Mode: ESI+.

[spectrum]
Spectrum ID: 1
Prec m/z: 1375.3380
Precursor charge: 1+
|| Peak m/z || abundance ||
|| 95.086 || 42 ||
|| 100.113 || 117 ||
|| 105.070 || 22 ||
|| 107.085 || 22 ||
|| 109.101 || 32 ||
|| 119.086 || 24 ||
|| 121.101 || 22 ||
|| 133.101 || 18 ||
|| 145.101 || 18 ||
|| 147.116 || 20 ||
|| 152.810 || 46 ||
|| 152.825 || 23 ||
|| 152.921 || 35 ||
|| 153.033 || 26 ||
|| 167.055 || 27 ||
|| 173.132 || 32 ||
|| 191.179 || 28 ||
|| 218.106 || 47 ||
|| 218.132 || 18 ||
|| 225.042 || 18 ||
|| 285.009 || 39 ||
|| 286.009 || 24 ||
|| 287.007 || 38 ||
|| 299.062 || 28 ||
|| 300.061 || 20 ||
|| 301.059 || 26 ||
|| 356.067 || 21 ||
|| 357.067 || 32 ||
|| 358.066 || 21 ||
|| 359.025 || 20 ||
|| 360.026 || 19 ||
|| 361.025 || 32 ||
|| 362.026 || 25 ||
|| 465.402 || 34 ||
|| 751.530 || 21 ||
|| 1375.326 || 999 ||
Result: Small ions: 119.086 C9H11+, 107.085 C8H11+, 105.070 C8H9+, 100.113 C6H14N+, 95.086 C7H11+. Eluted at 732 s.

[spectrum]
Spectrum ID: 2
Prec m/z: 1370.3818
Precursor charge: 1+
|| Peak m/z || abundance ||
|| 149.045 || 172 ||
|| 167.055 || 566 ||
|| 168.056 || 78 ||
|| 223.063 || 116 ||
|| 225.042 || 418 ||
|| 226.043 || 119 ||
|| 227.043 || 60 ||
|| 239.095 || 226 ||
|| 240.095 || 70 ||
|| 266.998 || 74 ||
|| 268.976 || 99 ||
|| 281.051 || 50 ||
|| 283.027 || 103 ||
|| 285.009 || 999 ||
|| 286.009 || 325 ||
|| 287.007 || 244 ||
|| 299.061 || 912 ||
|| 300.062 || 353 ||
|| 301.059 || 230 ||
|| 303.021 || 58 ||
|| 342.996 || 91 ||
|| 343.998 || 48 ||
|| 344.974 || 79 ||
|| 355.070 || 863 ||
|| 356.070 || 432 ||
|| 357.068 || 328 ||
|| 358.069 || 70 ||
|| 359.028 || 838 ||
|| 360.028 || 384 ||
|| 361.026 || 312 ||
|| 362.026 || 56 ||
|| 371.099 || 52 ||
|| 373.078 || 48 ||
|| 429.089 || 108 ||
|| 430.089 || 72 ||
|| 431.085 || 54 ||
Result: Reads as siloxane background ion. (p = 0.95). Eluted at 731 s.

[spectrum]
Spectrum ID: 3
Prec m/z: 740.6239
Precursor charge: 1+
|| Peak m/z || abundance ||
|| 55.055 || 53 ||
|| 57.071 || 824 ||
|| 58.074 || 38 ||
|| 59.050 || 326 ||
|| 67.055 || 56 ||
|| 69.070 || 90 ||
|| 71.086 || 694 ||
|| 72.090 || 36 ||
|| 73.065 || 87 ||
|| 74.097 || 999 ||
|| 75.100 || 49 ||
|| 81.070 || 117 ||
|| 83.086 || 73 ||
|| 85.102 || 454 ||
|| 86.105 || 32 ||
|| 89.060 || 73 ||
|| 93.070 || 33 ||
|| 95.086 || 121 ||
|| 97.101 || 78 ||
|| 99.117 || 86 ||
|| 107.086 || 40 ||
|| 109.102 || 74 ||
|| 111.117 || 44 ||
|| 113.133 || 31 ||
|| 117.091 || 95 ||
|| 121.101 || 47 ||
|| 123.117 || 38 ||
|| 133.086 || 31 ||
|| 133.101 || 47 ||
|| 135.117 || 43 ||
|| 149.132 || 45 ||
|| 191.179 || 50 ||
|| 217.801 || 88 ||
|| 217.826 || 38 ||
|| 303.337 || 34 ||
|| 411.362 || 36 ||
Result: Ion formula probably C40H86NO10+. (p = 0.67). Eluted at 730 s.
Peak assignments: 55.055 = C4H7+ | 57.071 = C4H9+ | 59.050 = C3H7O+ | 67.055 = C5H7+ | 69.070 = C5H9+ | 71.086 = C5H11+ | 73.065 = C4H9O+ | 81.070 = C6H9+ | 83.086 = C6H11+ | 85.102 = C6H13+ | 95.086 = C7H11+ | 97.101 = C7H13+ | 99.117 = C7H15+ | 109.102 = C8H13+ | 111.117 = C8H15+ | 117.091 = C6H13O2+ | 149.132 = C11H17+ | 191.179 = C14H23+

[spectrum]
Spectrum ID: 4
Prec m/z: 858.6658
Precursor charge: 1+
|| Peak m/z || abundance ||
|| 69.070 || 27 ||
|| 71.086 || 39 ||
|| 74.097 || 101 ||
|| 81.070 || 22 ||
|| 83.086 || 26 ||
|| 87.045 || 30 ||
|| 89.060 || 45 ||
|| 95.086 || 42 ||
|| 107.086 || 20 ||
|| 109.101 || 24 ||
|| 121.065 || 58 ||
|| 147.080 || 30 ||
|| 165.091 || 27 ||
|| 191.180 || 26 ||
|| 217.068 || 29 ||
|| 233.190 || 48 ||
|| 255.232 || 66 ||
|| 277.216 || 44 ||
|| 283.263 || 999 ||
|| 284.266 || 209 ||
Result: Likely CCCCCCCCCCCCCCCC(=O)OCCOCCOCCOCCOCCOCCOCCOCCOCCOc1ccc(CCCCCCCC)cc1 or a close isomer (C48H88O11, [M+NH4]+). (p = 0.72). Eluted at 727 s.
Candidates for C48H88O11 [M+NH4]+, with the chance of each: CCCCCCCCCCCCCCCC(=O)OCCOCCOCCOCCOCCOCCOCCOCCOCCOc1ccc(CCCCCCCC)cc1 0.72 | other 0.28
Peak assignments: 95.086 = C7H11+ | 121.065 = C8H9O+ | 233.190 = C16H25O+ | 255.232 = C16H31O2+ | 277.216 = C18H29O2+ | 283.263 = C18H35O2+

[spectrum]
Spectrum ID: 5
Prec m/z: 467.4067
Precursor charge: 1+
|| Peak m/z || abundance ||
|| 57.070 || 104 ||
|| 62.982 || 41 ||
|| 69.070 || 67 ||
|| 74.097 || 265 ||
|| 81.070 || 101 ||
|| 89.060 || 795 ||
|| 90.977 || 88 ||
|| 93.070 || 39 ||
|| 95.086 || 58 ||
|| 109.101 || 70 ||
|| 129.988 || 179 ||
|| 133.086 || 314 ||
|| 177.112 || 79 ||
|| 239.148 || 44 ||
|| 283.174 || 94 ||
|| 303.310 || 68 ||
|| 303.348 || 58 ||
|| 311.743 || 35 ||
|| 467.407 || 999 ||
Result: Small ions: 109.101 C8H13+, 95.086 C7H11+, 89.060 C4H9O2+, 81.070 C6H9+, 69.070 C5H9+. Possible markers: 89.060 (polyethylene glycol unit). Eluted at 732 s.

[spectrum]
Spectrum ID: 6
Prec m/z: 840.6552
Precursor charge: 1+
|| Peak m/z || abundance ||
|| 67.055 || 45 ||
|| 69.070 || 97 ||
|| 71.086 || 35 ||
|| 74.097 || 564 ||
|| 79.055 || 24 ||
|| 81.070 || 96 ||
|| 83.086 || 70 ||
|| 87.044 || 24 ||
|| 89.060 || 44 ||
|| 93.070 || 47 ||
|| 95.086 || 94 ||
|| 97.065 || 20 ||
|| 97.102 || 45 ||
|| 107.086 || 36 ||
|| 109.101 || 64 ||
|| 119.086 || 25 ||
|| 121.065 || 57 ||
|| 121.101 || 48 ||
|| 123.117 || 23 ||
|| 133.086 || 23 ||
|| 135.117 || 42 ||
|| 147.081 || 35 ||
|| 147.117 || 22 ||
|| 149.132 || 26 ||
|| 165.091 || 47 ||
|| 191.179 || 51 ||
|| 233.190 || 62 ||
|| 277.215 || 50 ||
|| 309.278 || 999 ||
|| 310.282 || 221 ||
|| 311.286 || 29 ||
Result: Ion formula probably C48H90NO10+. Another ion of the same compound would help confirm this. (p = 0.74). Eluted at 731 s.
Peak assignments: 67.055 = C5H7+ | 69.070 = C5H9+ | 74.097 = C4H12N+ | 81.070 = C6H9+ | 83.086 = C6H11+ | 93.070 = C7H9+ | 95.086 = C7H11+ | 97.102 = C7H13+ | 109.101 = C8H13+ | 121.065 = C8H9O+ | 165.091 = C10H13O2+ | 191.179 = C14H23+ | 233.190 = C16H25O+ | 309.278 = C20H37O2+

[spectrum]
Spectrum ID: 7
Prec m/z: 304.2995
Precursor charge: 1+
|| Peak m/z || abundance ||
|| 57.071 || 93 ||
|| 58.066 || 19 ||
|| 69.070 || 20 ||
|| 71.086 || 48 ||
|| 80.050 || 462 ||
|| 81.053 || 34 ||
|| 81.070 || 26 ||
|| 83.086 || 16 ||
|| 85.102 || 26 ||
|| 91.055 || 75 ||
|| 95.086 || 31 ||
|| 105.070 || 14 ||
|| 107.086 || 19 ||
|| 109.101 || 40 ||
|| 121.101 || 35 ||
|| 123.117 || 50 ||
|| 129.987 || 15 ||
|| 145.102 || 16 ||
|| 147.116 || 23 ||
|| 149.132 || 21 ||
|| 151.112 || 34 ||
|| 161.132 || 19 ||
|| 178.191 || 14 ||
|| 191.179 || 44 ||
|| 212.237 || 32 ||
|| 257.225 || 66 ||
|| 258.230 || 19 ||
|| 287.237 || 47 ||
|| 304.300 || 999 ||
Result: [M]+ of C21H38N; a weak lead is Cetylpyridinium, CCCCCCCCCCCCCCCC[n+]1ccccc1 or something close to it. (p = 0.69). Eluted at 731 s.
Candidates for C21H38N [M]+, with the chance of each: Cetylpyridinium, CCCCCCCCCCCCCCCC[n+]1ccccc1 0.21 | other 0.79
Peak assignments: 57.071 = C4H9+ | 58.066 = C3H8N+ | 69.070 = C5H9+ | 71.086 = C5H11+ | 80.050 = C5H6N+ | 81.070 = C6H9+ | 85.102 = C6H13+ | 91.055 = C7H7+ | 95.086 = C7H11+ | 107.086 = C8H11+ | 109.101 = C8H13+ | 149.132 = C11H17+ | 161.132 = C12H17+ | 191.179 = C14H23+ | 212.237 = C14H30N+ | 304.300 = C21H38N+ precursor

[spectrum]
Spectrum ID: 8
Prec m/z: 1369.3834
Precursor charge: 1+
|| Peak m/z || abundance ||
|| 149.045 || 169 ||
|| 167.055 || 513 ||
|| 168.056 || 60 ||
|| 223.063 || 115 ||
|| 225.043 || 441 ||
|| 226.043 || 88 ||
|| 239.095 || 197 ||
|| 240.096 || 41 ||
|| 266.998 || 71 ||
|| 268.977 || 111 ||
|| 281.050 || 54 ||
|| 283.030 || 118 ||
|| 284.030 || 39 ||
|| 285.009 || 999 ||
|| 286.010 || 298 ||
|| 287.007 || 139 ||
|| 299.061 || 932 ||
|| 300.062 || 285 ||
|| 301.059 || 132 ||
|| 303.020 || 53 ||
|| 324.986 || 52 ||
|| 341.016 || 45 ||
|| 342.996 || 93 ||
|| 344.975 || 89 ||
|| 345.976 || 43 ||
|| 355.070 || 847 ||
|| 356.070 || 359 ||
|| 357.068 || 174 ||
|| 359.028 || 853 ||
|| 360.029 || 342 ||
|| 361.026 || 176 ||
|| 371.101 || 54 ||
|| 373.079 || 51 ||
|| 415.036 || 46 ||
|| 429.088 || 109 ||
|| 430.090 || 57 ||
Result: Reads as siloxane background ion. (p = 0.95). Eluted at 737 s.

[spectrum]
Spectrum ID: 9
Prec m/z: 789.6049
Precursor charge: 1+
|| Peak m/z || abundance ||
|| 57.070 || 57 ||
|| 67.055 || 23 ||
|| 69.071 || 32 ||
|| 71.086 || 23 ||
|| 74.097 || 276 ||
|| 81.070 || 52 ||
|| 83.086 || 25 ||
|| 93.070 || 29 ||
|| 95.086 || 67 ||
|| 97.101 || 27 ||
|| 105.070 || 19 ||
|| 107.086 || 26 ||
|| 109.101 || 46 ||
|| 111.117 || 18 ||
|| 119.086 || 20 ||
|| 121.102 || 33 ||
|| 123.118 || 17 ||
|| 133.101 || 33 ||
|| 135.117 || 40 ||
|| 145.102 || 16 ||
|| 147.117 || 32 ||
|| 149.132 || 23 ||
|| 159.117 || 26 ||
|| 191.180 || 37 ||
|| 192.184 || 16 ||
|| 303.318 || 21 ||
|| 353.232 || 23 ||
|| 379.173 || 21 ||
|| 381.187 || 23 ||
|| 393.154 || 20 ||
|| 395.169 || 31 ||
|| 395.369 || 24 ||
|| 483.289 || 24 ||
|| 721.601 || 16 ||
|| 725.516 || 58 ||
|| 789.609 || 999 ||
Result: Small ions: 119.086 C9H11+, 111.117 C8H15+, 109.101 C8H13+, 107.086 C8H11+, 105.070 C8H9+, 97.101 C7H13+, 95.086 C7H11+, 93.070 C7H9+, 83.086 C6H11+, 81.070 C6H9+, 74.097 C4H12N+, 71.086 C5H11+, 67.055 C5H7+. Eluted at 728 s.

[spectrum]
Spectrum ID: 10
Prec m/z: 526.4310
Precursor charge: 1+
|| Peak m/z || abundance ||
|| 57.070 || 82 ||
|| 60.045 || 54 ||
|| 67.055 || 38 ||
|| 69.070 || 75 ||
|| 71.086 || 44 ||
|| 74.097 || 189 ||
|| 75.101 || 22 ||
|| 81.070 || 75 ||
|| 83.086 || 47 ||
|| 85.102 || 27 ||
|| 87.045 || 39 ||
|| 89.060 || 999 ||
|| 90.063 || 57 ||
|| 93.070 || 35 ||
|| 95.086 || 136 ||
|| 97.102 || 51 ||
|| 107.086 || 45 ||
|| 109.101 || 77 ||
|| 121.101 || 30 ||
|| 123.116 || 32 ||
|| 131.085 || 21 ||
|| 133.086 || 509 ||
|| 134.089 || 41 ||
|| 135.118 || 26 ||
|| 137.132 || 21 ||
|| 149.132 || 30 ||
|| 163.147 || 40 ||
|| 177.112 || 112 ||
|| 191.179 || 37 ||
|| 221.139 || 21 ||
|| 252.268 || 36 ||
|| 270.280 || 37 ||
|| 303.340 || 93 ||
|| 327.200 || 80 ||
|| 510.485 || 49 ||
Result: Ion formula probably C27H60NO8+. Likely class: Organooxygen compounds. (p = 0.62). Eluted at 732 s.
Candidates for C27H56O8 [M+NH4]+, with the chance of each: CCCCCCCCCCCCCOCCOCCOCCOCCOCCOCCOCCO 0.24 | CC(C)CCCCCCCCCCOCCOCCOCCOCCOCCOCCOCCO 0.03 | CCCCCCCCCCCC(C)OCCOCCOCCOCCOCCOCCOCCO (in silico) 0.03 | other 0.70
Peak assignments: 57.070 = C4H9+ | 69.070 = C5H9+ | 71.086 = C5H11+ | 81.070 = C6H9+ | 83.086 = C6H11+ | 95.086 = C7H11+ | 97.102 = C7H13+ | 107.086 = C8H11+ | 109.101 = C8H13+

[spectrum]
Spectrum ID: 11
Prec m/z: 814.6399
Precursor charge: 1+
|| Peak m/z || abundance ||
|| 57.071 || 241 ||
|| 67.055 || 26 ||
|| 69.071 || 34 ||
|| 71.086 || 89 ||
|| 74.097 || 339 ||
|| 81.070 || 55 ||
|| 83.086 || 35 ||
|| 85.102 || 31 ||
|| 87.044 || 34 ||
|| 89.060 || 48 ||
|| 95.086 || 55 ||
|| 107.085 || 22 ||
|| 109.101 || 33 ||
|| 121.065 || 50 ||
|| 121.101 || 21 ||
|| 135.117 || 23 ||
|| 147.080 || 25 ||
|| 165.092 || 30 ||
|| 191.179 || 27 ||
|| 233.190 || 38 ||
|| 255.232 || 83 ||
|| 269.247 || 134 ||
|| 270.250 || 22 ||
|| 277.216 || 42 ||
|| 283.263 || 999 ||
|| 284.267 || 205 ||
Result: Ion formula probably C46H88NO10+. (p = 0.75). Eluted at 734 s.
Peak assignments: 57.071 = C4H9+ | 71.086 = C5H11+ | 81.070 = C6H9+ | 95.086 = C7H11+ | 121.065 = C8H9O+ | 255.232 = C16H31O2+ | 269.247 = C17H33O2+ | 277.216 = C18H29O2+ | 283.263 = C18H35O2+

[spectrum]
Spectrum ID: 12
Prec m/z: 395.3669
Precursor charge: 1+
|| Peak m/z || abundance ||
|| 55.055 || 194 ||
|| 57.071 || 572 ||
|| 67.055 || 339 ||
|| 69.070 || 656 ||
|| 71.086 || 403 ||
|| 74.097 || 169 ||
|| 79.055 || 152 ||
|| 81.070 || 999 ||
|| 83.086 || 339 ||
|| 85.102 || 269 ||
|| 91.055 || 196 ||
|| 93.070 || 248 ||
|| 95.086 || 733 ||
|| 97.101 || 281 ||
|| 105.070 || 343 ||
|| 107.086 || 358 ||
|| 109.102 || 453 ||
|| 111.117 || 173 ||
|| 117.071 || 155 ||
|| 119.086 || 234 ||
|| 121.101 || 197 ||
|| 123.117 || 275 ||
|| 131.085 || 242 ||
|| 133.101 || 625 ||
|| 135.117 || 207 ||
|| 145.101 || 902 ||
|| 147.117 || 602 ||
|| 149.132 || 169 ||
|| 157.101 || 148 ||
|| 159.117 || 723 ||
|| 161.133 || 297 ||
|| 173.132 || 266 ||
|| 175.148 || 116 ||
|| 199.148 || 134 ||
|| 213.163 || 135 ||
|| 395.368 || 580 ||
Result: Ion C29H47+, likely [M+H-2H2O]+ of C29H50O2; structure open. Likely class: Steroids and steroid derivatives. (p = 0.86). Eluted at 729 s.
Peak assignments: 55.055 = C4H7+ | 57.071 = C4H9+ | 67.055 = C5H7+ | 69.070 = C5H9+ | 71.086 = C5H11+ | 79.055 = C6H7+ | 81.070 = C6H9+ | 83.086 = C6H11+ | 85.102 = C6H13+ | 91.055 = C7H7+ | 93.070 = C7H9+ | 95.086 = C7H11+ | 97.101 = C7H13+ | 105.070 = C8H9+ | 107.086 = C8H11+ | 109.102 = C8H13+ | 111.117 = C8H15+ | 117.071 = C9H9+ | 119.086 = C9H11+ | 149.132 = C11H17+ | 161.133 = C12H17+ | 175.148 = C13H19+ | 199.148 = C15H19+ | 213.163 = C16H21+ | 395.368 = C29H47+ precursor

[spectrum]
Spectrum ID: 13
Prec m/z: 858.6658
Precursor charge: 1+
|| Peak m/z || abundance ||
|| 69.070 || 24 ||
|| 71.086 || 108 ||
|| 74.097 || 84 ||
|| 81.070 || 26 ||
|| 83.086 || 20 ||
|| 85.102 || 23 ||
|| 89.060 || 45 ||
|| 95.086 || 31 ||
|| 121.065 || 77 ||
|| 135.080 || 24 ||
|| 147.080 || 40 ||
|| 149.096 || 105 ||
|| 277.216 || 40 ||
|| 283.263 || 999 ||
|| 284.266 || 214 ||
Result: Likely CCCCCCCCCCCCCCCC(=O)OCCOCCOCCOCCOCCOCCOCCOCCOCCOc1ccc(CCCCCCCC)cc1 or a close isomer (C48H88O11, [M+NH4]+). (p = 0.72). Eluted at 735 s.
Candidates for C48H88O11 [M+NH4]+, with the chance of each: CCCCCCCCCCCCCCCC(=O)OCCOCCOCCOCCOCCOCCOCCOCCOCCOc1ccc(CCCCCCCC)cc1 0.72 | other 0.28
Peak assignments: 71.086 = C5H11+ | 121.065 = C8H9O+ | 147.080 = C10H11O+ | 283.263 = C18H35O2+

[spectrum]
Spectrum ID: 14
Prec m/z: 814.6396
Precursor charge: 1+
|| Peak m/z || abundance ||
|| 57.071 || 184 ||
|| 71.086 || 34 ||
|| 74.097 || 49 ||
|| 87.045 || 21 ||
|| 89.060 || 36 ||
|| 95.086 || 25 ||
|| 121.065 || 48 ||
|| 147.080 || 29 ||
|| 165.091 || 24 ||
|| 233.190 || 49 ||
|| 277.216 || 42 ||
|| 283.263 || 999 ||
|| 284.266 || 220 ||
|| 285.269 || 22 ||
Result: Likely CCCCCCCCCCCCCCCC(=O)OCCOCCOCCOCCOCCOCCOCCOCCOc1ccc(CCCCCCCC)cc1 or a close isomer (C46H84O10, [M+NH4]+). (p = 0.71). Eluted at 728 s.
Candidates for C46H84O10 [M+NH4]+, with the chance of each: CCCCCCCCCCCCCCCC(=O)OCCOCCOCCOCCOCCOCCOCCOCCOc1ccc(CCCCCCCC)cc1 0.71 | other 0.29
Peak assignments: 57.071 = C4H9+ | 121.065 = C8H9O+ | 233.190 = C16H25O+ | 277.216 = C18H29O2+ | 283.263 = C18H35O2+

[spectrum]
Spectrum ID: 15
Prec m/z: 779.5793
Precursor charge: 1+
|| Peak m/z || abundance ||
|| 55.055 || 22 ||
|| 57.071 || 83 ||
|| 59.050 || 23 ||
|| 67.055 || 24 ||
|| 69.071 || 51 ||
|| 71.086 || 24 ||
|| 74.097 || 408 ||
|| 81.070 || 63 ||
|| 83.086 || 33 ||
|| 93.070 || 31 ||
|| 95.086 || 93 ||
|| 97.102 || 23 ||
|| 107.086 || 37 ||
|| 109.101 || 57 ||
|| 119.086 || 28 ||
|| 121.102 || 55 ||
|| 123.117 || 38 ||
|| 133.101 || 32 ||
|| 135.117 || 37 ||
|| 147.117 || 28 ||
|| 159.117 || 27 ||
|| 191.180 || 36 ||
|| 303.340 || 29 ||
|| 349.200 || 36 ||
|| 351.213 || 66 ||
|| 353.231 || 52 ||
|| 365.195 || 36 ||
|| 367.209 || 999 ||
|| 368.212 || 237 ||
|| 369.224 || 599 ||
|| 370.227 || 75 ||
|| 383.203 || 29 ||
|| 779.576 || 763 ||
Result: Small ions: 109.101 C8H13+, 95.086 C7H11+, 81.070 C6H9+. Eluted at 731 s.

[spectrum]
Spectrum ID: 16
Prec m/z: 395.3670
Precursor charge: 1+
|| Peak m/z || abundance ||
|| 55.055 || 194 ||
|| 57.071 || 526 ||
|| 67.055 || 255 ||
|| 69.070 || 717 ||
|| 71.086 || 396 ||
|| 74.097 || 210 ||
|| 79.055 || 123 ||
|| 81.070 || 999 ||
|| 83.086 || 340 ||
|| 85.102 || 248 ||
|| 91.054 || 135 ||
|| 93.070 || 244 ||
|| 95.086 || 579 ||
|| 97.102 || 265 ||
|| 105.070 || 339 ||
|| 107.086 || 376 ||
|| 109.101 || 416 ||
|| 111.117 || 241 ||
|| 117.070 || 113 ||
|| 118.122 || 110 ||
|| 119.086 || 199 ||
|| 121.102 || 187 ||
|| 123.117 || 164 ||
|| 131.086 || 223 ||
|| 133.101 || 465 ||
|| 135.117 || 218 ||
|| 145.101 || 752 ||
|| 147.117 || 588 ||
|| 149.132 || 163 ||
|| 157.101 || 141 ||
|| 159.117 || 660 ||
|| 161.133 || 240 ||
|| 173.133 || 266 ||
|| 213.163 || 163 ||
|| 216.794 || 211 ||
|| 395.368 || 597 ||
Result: Ion C29H47+, likely [M+H-2H2O]+ of C29H50O2; structure open. Likely class: Steroids and steroid derivatives. (p = 0.86). Eluted at 735 s.
Peak assignments: 55.055 = C4H7+ | 57.071 = C4H9+ | 67.055 = C5H7+ | 69.070 = C5H9+ | 71.086 = C5H11+ | 79.055 = C6H7+ | 81.070 = C6H9+ | 83.086 = C6H11+ | 85.102 = C6H13+ | 91.054 = C7H7+ | 93.070 = C7H9+ | 95.086 = C7H11+ | 97.102 = C7H13+ | 105.070 = C8H9+ | 107.086 = C8H11+ | 109.101 = C8H13+ | 111.117 = C8H15+ | 117.070 = C9H9+ | 119.086 = C9H11+ | 149.132 = C11H17+ | 161.133 = C12H17+ | 395.368 = C29H47+ precursor

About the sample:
Source given for the study: environmental samples
Instrument: Q Exactive HF
Preparation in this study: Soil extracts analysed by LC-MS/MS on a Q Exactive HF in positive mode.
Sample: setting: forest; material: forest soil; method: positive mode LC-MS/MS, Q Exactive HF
Study: Tuebingen Forest Soil Meta-Metabolome
Repository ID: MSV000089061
